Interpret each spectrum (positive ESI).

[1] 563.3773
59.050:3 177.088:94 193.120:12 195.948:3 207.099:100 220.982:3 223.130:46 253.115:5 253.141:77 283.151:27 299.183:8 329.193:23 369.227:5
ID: Formula candidates: C27H56NaO10+, score 0.38. Eluted at 5.9 min.

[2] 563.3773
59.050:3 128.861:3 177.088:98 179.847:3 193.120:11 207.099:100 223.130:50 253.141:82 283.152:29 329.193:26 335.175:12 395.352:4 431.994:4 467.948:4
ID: Formula candidates: C27H56NaO10+, score 0.58. The first would be C27H56O10 as [M+Na]+. Eluted at 5.9 min.

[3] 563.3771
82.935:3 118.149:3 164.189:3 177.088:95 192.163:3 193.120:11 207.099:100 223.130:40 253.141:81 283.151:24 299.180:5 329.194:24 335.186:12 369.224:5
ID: Unassigned. Eluted at 5.9 min.

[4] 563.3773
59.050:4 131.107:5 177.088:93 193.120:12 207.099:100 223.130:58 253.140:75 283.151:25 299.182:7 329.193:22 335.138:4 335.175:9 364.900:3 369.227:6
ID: Fragments with one fitting formula: 131.107 C7H15O2+. Formula candidates: C27H56NaO10+, score 0.47. Eluted at 5.9 min.

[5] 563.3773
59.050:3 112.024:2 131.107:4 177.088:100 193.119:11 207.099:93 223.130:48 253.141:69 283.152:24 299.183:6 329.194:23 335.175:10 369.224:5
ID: No annotation. Eluted at 6.0 min.

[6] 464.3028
89.060:9 121.065:9[C8H9O+] 133.086:7 137.060:20[C8H9O2+] 165.091:10[C10H13O2+] 211.132:6[C12H19O3+] 223.133:10[C13H19O3+] 275.200:8[C18H27O2+] 287.054:8 288.058:18 293.211:100[C18H29O3+] 429.265:6[C26H37O5+ loss of H2O + NH3] 447.271:8 464.301:37[C26H42NO6+ precursor]
ID: Best ion formula, uncertain: C26H42NO6+. Confidence 0.51. Eluted at 6.0 min.

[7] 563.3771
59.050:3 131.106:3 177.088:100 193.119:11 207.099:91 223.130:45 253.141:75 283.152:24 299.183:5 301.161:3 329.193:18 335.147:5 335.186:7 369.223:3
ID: Formula candidates: C27H56NaO10+, score 0.54. The first would be C27H56O10 as [M+Na]+. Assuming C27H56NaO10+: fragments: 329.193 C15H30NaO6+, 299.183 C14H28NaO5+. Eluted at 6.0 min.

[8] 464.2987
89.060:47 121.065:47[C8H9O+] 133.086:34 137.060:21[C8H9O2+] 165.091:47[C10H13O2+] 177.112:11 209.117:19[C12H17O3+] 275.201:9[C18H27O2+] 287.055:17 288.058:49 293.211:100[C18H29O3+] 335.171:10 447.265:16 464.300:37[C26H42NO6+ precursor]
ID: Best ion formula, uncertain: C26H42NO6+. Confidence 0.51. Eluted at 6.0 min.

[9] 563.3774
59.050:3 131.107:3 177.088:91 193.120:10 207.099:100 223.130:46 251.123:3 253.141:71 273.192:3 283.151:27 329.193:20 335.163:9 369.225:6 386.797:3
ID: Not annotated. Eluted at 6.0 min.

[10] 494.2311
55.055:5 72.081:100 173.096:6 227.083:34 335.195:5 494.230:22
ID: Fragments with one fitting formula: 72.081 C4H10N+, 55.055 C4H7+. Eluted at 6.0 min.

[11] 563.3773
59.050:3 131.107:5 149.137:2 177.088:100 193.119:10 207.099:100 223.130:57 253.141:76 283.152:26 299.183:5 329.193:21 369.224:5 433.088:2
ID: Formula candidates: C27H56NaO10+, score 0.54. The first would be C27H56O10 as [M+Na]+. Assuming C27H56NaO10+: fragment formulas: 329.193 C15H30NaO6+, 299.183 C14H28NaO5+, 131.107 C7H15O2+. Eluted at 6.0 min.

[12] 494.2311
55.055:4[C4H7+] 72.081:100[C4H10N+] 107.944:4 159.975:3 227.083:17[C13H16KO+] 494.228:24[C27H37KNO5+ precursor]
ID: Best ion formula, uncertain: C27H37KNO5+. This ion alone may not settle the call. Confidence 0.63. Eluted at 6.0 min.

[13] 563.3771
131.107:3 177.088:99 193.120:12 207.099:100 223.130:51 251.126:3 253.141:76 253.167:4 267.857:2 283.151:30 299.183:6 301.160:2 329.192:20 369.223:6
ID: Formula candidates: C27H56NaO10+, score 0.19. Eluted at 6.0 min.

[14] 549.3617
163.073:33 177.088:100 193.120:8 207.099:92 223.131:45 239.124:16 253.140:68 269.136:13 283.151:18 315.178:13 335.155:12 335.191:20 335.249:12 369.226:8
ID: Not annotated. Eluted at 6.1 min.

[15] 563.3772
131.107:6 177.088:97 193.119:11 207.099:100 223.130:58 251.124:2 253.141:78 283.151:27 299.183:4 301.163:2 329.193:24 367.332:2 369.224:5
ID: Formula candidates: C27H56NaO10+, score 0.61. The first would be C27H56O10 as [M+Na]+. Assuming C27H56NaO10+: fragments: 329.193 C15H30NaO6+, 299.183 C14H28NaO5+, 131.107 C7H15O2+. Eluted at 6.1 min.

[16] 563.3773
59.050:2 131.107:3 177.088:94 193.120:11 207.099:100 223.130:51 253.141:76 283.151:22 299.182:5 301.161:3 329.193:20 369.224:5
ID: Formula candidates: C27H56NaO10+, score 0.45. Eluted at 6.1 min.

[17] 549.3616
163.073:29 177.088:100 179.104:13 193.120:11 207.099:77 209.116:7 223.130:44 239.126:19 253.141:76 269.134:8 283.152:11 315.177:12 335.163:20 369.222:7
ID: No confident match or formula. Eluted at 6.1 min.

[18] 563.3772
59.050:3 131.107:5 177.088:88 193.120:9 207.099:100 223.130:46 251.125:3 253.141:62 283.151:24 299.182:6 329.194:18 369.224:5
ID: Formula candidates: C27H56NaO10+, score 0.60. The first would be C27H56O10 as [M+Na]+. Assuming C27H56NaO10+: fragment formulas: 329.194 C15H30NaO6+, 299.182 C14H28NaO5+, 131.107 C7H15O2+. Eluted at 6.1 min.

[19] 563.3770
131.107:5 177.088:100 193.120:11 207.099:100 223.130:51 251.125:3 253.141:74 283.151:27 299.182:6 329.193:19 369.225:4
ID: Formula candidates: C27H56NaO10+, score 0.54. The first would be C27H56O10 as [M+Na]+. Assuming C27H56NaO10+: fragments: 329.193 C15H30NaO6+, 299.182 C14H28NaO5+, 131.107 C7H15O2+. Eluted at 6.1 min.

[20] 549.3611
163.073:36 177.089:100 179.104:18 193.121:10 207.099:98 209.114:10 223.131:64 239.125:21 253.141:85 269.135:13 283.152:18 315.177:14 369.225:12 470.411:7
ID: Not annotated. Eluted at 6.1 min.

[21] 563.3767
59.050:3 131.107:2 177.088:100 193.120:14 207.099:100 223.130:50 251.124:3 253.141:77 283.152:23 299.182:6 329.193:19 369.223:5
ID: Formula candidates: C27H56NaO10+, score 0.54. The first would be C27H56O10 as [M+Na]+. Assuming C27H56NaO10+: main product ions: 329.193 C15H30NaO6+, 299.182 C14H28NaO5+. Eluted at 6.1 min.

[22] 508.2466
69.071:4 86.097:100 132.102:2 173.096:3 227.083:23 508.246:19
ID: Fragments with one fitting formula: 86.097 C5H12N+. Often a marker: 86.097 (leucine or isoleucine immonium); isomers are possible. Formula candidates: C26H39NO7P+, score 0.29. Eluted at 6.1 min.

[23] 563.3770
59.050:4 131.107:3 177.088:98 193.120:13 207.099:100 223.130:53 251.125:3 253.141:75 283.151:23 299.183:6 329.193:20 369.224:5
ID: Formula candidates: C27H56NaO10+, score 0.56. The first would be C27H56O10 as [M+Na]+. Assuming C27H56NaO10+: fragment formulas: 329.193 C15H30NaO6+, 299.183 C14H28NaO5+. Eluted at 6.2 min.

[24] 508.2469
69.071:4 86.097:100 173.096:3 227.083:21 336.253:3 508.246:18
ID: Fragments with one fitting formula: 86.097 C5H12N+. Often a marker: 86.097 (leucine or isoleucine immonium); isomers are possible. Formula candidates: C26H39NO7P+, score 0.15. Eluted at 6.2 min.

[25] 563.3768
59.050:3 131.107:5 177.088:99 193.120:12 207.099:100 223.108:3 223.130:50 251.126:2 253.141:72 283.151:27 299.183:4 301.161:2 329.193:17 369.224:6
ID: Formula candidates: C27H56NaO10+, score 0.53. The first would be C27H56O10 as [M+Na]+. Assuming C27H56NaO10+: assigned ions: 329.193 C15H30NaO6+, 299.183 C14H28NaO5+, 131.107 C7H15O2+. Eluted at 6.2 min.

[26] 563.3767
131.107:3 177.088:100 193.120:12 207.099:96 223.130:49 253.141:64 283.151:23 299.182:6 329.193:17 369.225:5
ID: Formula candidates: C27H56NaO10+, score 0.55. The first would be C27H56O10 as [M+Na]+. Assuming C27H56NaO10+: main product ions: 329.193 C15H30NaO6+, 299.182 C14H28NaO5+. Eluted at 6.2 min.

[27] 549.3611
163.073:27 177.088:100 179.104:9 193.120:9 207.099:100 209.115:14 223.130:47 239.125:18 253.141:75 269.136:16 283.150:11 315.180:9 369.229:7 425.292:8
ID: Formula candidates: C26H54NaO10+, score 0.53. The first would be C26H54O10 as [M+Na]+. Assuming C26H54NaO10+: peaks explained: 425.292 C24H41O6+, 315.180 C14H28NaO6+. Eluted at 6.2 min.

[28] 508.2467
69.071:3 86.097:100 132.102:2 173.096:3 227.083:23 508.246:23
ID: Fragments with one fitting formula: 86.097 C5H12N+. Often a marker: 86.097 (leucine or isoleucine immonium); isomers are possible. Formula candidates: C26H39NO7P+, score 0.25. Eluted at 6.2 min.

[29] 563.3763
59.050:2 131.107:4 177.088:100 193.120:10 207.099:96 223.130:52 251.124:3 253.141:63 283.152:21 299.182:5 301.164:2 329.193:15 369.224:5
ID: Formula candidates: C27H56NaO10+, score 0.56. The first would be C27H56O10 as [M+Na]+. Assuming C27H56NaO10+: peaks explained: 329.193 C15H30NaO6+, 299.182 C14H28NaO5+, 131.107 C7H15O2+. Eluted at 6.2 min.

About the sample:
Organism: Silybum marianum
Mass spectrometer: Orbitrap Fusion
Setting: botanical garden, adult live plants
Material: leaf
Dataset: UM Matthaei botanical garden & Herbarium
